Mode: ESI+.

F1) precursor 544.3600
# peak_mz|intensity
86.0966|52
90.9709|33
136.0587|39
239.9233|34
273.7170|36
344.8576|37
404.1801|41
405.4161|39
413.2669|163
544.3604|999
Composition C30H51NNaO6+; not identified further. This scan alone may not settle the call. Observed at 5.2 min.

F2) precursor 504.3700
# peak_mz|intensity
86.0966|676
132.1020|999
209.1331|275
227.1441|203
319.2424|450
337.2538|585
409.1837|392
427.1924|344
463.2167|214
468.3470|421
[M+H-H2O]+ of C30H51NO6; probably Leucocholic acid, CC(C)CC(NC(=O)CCC(C)C1CCC2C3C(O)CC4CC(O)CCC4(C)C3CC(O)C12C)C(=O)O or a near isomer. (p = 0.71). Observed at 5.2 min.
Peaks: m/z 468.3470 C30H46NO3+ (2 H2O lost); m/z 227.1441 C16H19O+; m/z 209.1331 C16H17+; m/z 132.1020 C6H14NO2+; m/z 86.0966 C5H12N+

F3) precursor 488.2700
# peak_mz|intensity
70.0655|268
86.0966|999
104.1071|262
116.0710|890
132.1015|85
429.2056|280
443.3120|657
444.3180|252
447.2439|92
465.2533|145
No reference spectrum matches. No formula scored well. Small ions: 116.0710 C5H10NO2+, 104.1071 C5H14NO+, 86.0966 C5H12N+, 70.0655 C4H8N+. Observed at 5.2 min.

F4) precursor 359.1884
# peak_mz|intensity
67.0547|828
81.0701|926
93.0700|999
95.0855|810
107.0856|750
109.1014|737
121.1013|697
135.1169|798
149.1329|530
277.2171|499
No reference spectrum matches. Candidate ion formulas, none certain: C18H31O5S+, score 0.36; C21H28ClN2O+, score 0.15. Small ions: 149.1329 C11H17+, 135.1169 C10H15+, 121.1013 C9H13+, 109.1014 C8H13+, 107.0856 C8H11+, 95.0855 C7H11+, 93.0700 C7H9+, 81.0701 C6H9+, 67.0547 C5H7+. Observed at 5.2 min.

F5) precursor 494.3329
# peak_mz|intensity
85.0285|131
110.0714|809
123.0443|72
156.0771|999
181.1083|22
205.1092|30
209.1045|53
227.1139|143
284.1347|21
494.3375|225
[M+H]+ of C25H43N5O5; a weak lead is CCCCCCCCCCCCCC(=O)NCC(=O)NC(C)C(=O)NC(Cc1cnc[nH]1)C(=O)O or something close to it. This scan alone may not settle the call. (p = 0.58). Observed at 5.3 min.
Peaks: m/z 494.3375 precursor; m/z 227.1139 C9H15N4O3+; m/z 156.0771 C6H10N3O2+; m/z 123.0443 C7H7O2+; m/z 110.0714 C5H8N3+; m/z 85.0285 C4H5O2+
Possible structures for C25H43N5O5 [M+H]+ (probability): CCCCCCCCCCCCCC(=O)NCC(=O)NC(C)C(=O)NC(Cc1cnc[nH]1)C(=O)O: 58%; not listed: 42%

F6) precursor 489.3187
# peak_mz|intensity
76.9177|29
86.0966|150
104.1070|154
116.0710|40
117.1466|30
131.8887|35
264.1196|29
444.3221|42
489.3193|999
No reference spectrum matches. No formula scored well. Small ions: 116.0710 C5H10NO2+, 104.1070 C5H14NO+, 86.0966 C5H12N+. Observed at 5.3 min.

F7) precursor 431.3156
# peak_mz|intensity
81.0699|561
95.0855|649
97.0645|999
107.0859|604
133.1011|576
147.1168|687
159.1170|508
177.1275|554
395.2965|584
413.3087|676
[M+H]+ of C27H42O4; a weak lead is CC(CCCC(C)C1CCC2C3C(O)CC4=CC(=O)CCC4(C)C3CCC12C)C(=O)O or something close to it. (p = 0.68). Observed at 5.3 min.
Peaks: m/z 177.1275 C12H17O+; m/z 159.1170 C12H15+; m/z 147.1168 C11H15+; m/z 133.1011 C10H13+; m/z 107.0859 C8H11+; m/z 97.0645 C6H9O+; m/z 95.0855 C7H11+; m/z 81.0699 C6H9+
Possible structures for C27H42O4 [M+H]+ (probability): CC(CCCC(C)C1CCC2C3C(O)CC4=CC(=O)CCC4(C)C3CCC12C)C(=O)O: 38%; not listed: 62%

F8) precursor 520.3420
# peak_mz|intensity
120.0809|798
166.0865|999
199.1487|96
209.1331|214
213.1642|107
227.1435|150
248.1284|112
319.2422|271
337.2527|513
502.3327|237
[M+H-2H2O]+ of C33H49NO6, probably Phe-CA, CC(CCC(=O)NC(Cc1ccccc1)C(=O)O)C1CCC2C3C(O)CC4CC(O)CCC4(C)C3CC(O)C12C. (p = 0.86). Observed at 5.3 min.
Peaks: m/z 502.3327 C33H44NO3+ (H2O lost); m/z 337.2527 C24H33O+; m/z 319.2422 C24H31+; m/z 248.1284 C14H18NO3+ (piece *C(C)CCC(=O)NC(Cc1ccccc1)C(=O)O); m/z 227.1435 C16H19O+; m/z 213.1642 C16H21+; m/z 209.1331 C16H17+; m/z 199.1487 C15H19+; m/z 166.0865 C9H12NO2+ (piece *NC(Cc1ccccc1)C(=O)O); m/z 120.0809 C8H10N+ phenylalanine immonium
Possible structures for C33H49NO6 [M+H-2H2O]+ (probability): Phe-CA, CC(CCC(=O)NC(Cc1ccccc1)C(=O)O)C1CCC2C3C(O)CC4CC(O)CCC4(C)C3CC(O)C12C: 86%; not listed: 14%

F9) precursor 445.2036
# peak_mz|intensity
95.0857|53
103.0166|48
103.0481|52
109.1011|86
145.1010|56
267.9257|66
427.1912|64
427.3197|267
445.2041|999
Best ion formula, uncertain: C28H30ClN2O+. This scan alone may not settle the call. Observed at 5.3 min.

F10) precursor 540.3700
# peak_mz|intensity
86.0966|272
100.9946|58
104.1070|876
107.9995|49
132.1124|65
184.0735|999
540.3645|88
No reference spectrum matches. No formula scored well. Small ions: 104.1070 C5H14NO+, 86.0966 C5H12N+. Observed at 5.4 min.

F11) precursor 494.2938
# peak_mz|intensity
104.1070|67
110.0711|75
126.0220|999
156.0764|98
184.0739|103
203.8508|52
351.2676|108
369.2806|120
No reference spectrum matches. No formula scored well. Small ions: 156.0764 C6H10N3O2+, 110.0711 C5H8N3+, 104.1070 C5H14NO+. Observed at 5.4 min.

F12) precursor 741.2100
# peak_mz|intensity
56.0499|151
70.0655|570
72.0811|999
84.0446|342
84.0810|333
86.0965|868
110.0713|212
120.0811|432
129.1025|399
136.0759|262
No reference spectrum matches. No formula scored well. Small ions: 136.0759 C8H10NO+, 120.0811 C8H10N+, 110.0713 C5H8N3+, 86.0965 C5H12N+, 84.0810 C5H10N+, 84.0446 C4H6NO+, 72.0811 C4H10N+, 70.0655 C4H8N+, 56.0499 C3H6N+. Observed at 5.5 min.

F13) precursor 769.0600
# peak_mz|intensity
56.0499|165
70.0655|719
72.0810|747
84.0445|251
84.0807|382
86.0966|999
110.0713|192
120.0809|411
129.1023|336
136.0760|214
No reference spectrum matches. No formula scored well. Small ions: 136.0760 C8H10NO+, 120.0809 C8H10N+, 110.0713 C5H8N3+, 86.0966 C5H12N+, 84.0807 C5H10N+, 84.0445 C4H6NO+, 72.0810 C4H10N+, 70.0655 C4H8N+, 56.0499 C3H6N+. Observed at 5.5 min.

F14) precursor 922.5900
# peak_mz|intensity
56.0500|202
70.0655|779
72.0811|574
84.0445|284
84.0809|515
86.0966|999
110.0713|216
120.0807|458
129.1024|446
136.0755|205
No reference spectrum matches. No formula scored well. Small ions: 136.0755 C8H10NO+, 120.0807 C8H10N+, 110.0713 C5H8N3+, 86.0966 C5H12N+, 84.0809 C5H10N+, 84.0445 C4H6NO+, 72.0811 C4H10N+, 70.0655 C4H8N+, 56.0500 C3H6N+. Observed at 5.6 min.

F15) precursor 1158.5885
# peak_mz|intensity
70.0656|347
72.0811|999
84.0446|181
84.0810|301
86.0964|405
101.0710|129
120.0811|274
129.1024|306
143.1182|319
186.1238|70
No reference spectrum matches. No formula scored well. Small ions: 143.1182 C7H15N2O+, 120.0811 C8H10N+, 101.0710 C4H9N2O+, 86.0964 C5H12N+, 84.0810 C5H10N+, 84.0446 C4H6NO+, 72.0811 C4H10N+, 70.0656 C4H8N+. Observed at 5.6 min.

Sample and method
Organism or sample type: Mus musculus
Mass spectrometer: Q Exactive
Sample: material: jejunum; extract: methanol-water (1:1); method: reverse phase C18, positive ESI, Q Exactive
Data set: ABX 3D Mouse Plates 1-16
